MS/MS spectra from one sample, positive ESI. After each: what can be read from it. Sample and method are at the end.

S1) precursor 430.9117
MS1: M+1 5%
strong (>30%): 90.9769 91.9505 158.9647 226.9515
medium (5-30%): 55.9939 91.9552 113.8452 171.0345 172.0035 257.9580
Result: Reads as inorganic or metal-containing ion. (p = 0.80). Observed at 2205 s. Collision energy 27.5.

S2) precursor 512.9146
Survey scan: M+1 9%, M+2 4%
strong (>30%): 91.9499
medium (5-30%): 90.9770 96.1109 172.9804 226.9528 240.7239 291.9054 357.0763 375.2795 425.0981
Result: Reads as inorganic or metal-containing ion. (p = 0.65). Observed at 2205 s. Collision energy 27.5.

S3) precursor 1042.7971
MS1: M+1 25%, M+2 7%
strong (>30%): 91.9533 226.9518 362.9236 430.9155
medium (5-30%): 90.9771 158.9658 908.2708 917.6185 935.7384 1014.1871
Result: Probably not a sample metabolite as such: salt cluster ion, C15H13O28F3Na15+. (p = 0.56). Observed at 2205 s. Collision energy 27.5.

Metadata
Instrument: Thermo Q Exactive Orbitrap
This injection: run type: pooled QC; material: Blood (plasma); chromatography: Reversed phase; Thermo Acclaim C30 (150 x 2.1mm,3um)
Data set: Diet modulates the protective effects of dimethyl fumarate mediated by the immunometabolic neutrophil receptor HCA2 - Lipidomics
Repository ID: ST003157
